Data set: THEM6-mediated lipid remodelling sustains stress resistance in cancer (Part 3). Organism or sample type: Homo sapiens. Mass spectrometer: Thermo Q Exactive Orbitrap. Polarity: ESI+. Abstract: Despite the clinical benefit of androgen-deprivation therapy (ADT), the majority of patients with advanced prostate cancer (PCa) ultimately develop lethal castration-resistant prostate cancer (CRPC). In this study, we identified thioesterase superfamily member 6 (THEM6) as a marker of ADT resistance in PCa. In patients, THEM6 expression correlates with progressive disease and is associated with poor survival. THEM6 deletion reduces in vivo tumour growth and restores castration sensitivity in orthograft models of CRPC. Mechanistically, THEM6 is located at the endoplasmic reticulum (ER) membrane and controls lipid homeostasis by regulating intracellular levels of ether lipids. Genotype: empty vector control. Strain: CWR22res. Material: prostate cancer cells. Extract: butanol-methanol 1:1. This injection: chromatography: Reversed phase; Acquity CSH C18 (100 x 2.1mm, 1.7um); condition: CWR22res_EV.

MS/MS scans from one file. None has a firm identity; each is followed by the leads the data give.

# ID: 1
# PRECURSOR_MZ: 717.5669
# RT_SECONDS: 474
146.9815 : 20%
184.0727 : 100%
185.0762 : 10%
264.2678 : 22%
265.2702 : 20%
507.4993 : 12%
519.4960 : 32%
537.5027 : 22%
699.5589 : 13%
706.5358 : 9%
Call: Losses from the precursor: C6H12O6 to 537.5027.

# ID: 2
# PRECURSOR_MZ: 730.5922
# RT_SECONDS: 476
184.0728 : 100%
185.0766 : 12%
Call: [M+H]+ of SM 36:2;O2, C41H81N2O6P. The selected precursor is its M+1 isotope peak. Estimated probability 0.91.

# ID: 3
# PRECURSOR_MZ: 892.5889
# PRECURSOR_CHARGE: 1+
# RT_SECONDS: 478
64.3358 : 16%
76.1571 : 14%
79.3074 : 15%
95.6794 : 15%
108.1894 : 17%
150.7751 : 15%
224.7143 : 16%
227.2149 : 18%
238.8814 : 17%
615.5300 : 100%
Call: Tentatively the lipid PI 37:3 (C46H83O13P, [M+NH4]+). Much of the strong signal is not assigned to this ion.
